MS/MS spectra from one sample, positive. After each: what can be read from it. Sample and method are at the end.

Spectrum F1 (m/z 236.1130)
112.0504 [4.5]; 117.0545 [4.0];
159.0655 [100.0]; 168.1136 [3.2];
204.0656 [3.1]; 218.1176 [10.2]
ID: By mass alone: 159.0655 C7H11O4+. It comes off at 341 s.

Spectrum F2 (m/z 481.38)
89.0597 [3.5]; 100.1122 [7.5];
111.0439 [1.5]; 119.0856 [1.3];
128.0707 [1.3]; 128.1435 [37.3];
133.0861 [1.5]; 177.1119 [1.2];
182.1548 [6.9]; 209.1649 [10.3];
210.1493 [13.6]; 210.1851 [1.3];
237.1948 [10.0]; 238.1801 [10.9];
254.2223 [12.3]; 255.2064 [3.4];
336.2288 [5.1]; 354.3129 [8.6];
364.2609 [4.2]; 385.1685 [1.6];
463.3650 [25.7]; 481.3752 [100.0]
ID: By mass alone: 128.1435 C8H18N+, 100.1122 C6H14N+, 89.0597 C4H9O2+. It comes off at 341 s.

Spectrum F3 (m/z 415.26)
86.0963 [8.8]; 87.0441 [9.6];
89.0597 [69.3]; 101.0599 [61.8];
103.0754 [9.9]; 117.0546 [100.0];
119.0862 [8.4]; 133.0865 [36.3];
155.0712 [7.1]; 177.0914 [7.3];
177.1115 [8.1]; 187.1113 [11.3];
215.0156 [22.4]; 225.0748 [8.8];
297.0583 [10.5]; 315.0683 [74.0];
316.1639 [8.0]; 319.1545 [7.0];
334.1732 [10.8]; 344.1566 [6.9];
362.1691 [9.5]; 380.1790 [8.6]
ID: By mass alone: 133.0865 C6H13O3+, 119.0862 C9H11+, 117.0546 C5H9O3+, 103.0754 C5H11O2+, 101.0599 C5H9O2+, 89.0597 C4H9O2+, 87.0441 C4H7O2+, 86.0963 C5H12N+. It comes off at 342 s.

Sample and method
Source given for the study: environmental samples
MS platform: Q Exactive
Extract: solid-phase extraction (PPL)
Material: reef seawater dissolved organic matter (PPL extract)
Setting: coral reef, Moorea
Dataset: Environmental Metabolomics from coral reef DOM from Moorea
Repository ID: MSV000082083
